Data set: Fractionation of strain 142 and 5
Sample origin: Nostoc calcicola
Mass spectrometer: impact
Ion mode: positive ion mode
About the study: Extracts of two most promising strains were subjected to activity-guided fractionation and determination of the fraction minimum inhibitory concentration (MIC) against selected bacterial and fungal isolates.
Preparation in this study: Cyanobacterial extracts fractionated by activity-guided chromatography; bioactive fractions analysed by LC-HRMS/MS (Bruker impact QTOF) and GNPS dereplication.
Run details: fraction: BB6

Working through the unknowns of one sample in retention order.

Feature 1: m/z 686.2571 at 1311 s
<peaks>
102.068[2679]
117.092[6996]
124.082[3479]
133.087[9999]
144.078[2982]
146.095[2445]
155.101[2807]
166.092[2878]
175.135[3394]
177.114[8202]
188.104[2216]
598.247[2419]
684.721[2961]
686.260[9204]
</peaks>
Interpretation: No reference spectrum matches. No formula scored well.

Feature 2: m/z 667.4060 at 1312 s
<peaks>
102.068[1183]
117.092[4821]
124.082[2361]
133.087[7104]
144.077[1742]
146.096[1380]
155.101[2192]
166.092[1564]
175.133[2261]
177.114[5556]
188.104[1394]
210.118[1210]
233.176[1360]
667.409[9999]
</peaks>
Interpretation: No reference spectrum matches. No formula scored well.

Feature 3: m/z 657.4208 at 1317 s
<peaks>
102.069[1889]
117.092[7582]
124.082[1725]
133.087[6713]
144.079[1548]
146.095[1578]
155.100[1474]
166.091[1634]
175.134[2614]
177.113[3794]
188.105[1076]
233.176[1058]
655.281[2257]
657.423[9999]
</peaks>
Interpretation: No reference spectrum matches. No formula scored well.

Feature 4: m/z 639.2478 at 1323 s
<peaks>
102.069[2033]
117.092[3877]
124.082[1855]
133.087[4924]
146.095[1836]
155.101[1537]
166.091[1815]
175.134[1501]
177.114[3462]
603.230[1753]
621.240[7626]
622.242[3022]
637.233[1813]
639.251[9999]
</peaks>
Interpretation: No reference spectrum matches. No formula scored well. Precursor loses H2O to 621.240, 2 H2O to 603.230.

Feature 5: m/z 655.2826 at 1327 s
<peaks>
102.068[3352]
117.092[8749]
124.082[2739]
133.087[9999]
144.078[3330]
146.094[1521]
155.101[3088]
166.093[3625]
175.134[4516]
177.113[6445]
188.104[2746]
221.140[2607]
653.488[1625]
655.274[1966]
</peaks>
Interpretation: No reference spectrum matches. No formula scored well.

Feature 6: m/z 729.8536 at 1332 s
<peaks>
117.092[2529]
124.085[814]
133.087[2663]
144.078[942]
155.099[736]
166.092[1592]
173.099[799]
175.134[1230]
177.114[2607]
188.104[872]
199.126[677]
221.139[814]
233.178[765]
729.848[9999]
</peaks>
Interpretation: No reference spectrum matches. No formula scored well.

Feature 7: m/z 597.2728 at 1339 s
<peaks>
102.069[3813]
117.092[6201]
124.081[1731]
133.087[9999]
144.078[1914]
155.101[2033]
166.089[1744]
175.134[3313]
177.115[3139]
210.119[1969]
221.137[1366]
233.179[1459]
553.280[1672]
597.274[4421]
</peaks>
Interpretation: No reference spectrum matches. No formula scored well. Precursor loses CO2 to 553.280.

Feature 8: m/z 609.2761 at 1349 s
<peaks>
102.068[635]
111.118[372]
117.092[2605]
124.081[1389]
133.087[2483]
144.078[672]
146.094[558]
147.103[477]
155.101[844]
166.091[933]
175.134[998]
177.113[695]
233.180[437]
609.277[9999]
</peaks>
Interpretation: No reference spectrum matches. No formula scored well. By mass alone: 111.118 C8H15+.

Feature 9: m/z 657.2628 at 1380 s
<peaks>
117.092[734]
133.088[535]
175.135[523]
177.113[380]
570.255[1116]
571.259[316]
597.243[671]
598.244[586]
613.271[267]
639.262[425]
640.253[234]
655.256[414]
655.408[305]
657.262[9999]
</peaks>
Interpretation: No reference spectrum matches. No formula scored well. Precursor loses CO2 to 613.271, C2H4O2 to 597.243.

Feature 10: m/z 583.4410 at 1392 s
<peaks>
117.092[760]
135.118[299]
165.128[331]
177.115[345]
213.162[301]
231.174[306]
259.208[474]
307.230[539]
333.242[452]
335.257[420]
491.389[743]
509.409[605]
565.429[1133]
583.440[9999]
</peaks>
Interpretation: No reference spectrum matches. Tentative formulas, best first: C32H59N2O7+ (score 0.16, explains 96%). Precursor loses H2O to 565.429.

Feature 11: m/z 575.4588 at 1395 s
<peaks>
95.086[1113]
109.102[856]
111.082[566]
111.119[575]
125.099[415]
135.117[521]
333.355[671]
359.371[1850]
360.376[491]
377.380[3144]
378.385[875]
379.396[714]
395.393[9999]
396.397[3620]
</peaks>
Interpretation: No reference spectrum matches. No formula scored well. Precursor loses C6H12O6 to 395.393. By mass alone: 111.119 C8H15+, 109.102 C8H13+.

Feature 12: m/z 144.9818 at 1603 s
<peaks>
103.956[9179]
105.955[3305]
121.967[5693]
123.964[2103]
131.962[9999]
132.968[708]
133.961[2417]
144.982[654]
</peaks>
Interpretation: Likely inorganic or metal-containing ion.

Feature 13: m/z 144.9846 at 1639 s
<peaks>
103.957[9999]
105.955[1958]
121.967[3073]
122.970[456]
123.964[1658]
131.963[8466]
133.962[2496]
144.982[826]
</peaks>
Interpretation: Likely inorganic or metal-containing ion.

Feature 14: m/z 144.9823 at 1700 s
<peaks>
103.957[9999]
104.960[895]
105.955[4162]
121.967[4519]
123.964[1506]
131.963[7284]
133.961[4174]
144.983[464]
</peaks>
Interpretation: Likely inorganic or metal-containing ion.

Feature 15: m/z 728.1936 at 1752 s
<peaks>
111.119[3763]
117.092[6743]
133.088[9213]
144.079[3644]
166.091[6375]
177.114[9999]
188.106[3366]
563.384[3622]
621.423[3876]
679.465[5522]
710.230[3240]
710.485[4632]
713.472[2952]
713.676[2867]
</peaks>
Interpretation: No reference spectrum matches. No formula scored well. By mass alone: 111.119 C8H15+.

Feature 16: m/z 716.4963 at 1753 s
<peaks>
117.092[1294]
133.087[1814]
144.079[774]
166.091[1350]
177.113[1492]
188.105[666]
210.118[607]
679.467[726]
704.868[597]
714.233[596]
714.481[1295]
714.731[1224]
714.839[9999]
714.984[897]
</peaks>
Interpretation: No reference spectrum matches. No formula scored well.

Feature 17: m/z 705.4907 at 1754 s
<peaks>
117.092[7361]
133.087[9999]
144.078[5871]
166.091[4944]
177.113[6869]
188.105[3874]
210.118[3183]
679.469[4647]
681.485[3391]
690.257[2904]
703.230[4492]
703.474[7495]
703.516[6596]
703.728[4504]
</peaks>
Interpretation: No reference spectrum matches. No formula scored well.

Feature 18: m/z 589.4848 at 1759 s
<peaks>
161.133[1033] [C12H17+]
175.149[1273] [C13H19+]
241.195[1645] [C18H25+]
243.211[767] [C18H27+]
259.208[3964] [C18H27O+]
260.211[820]
261.224[2451] [C18H29O+]
313.276[9999] [C19H37O3+]
314.281[1438]
333.246[1627] [C21H33O3+]
335.262[3779] [C21H35O3+]
573.490[897]
587.476[3156]
589.484[2101] [C37H65O5+ (precursor)]
</peaks>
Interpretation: Ion formula probably C37H65O5+.

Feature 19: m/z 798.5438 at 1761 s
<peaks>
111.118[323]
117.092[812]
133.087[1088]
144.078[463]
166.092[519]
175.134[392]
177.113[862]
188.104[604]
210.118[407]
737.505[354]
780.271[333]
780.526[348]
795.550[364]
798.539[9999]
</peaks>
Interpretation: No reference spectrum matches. No formula scored well. By mass alone: 111.118 C8H15+.

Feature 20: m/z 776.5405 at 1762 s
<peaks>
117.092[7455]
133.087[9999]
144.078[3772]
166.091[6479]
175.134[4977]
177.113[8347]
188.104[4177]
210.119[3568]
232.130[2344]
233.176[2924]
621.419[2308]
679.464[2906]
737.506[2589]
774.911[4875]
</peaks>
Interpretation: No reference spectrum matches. No formula scored well.

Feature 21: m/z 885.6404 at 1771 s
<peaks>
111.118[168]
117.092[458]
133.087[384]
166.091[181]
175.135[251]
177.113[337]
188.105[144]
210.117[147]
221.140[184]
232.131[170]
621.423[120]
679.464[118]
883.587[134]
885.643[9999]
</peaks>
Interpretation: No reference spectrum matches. No formula scored well. By mass alone: 111.118 C8H15+.

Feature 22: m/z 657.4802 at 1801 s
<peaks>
102.068[2322]
111.118[1695] [C8H15+]
117.091[9999] [C6H13O2+]
124.081[4267]
133.087[9838]
144.078[3056]
146.094[2342]
155.099[2159]
166.090[2817]
175.135[3147]
177.112[6357]
188.104[2605]
221.140[2258]
233.175[1634]
</peaks>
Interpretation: Ion formula probably C33H69O12+. This spectrum alone may not be enough to confirm it.
Possible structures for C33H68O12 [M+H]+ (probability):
- PPG (11), CC(O)COC(C)COC(C)COC(C)COC(C)COC(C)COC(C)COC(C)COC(C)COC(C)COC(C)CO, p=45%
- none of these, p=55%
